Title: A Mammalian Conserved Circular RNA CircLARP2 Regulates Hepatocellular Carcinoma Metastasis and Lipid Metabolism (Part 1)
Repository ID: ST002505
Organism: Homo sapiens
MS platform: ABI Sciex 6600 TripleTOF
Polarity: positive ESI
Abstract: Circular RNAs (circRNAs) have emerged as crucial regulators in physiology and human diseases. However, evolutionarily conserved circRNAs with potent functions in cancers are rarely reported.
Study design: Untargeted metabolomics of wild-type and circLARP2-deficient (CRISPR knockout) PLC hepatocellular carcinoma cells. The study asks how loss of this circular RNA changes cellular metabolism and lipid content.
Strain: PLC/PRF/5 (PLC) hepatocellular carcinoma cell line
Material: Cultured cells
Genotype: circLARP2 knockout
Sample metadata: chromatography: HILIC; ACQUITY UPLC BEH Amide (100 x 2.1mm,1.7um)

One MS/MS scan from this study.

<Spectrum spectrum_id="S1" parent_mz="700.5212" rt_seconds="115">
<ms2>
<ion mz="311.257" y="100" annotation="C19H35O3+"/>
<ion mz="312.321" y="50"/>
<ion mz="337.267" y="50"/>
<ion mz="337.282" y="50"/>
<ion mz="364.269" y="50"/>
<ion mz="390.274" y="100" annotation="C20H41NO4P+"/>
<ion mz="559.482" y="50" annotation="C33H68O4P+ (loss of C6H7NO3)"/>
<ion mz="641.418" y="50"/>
</ms2>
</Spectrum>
Ion formula probably C39H75NO7P+. Estimated probability 0.54.
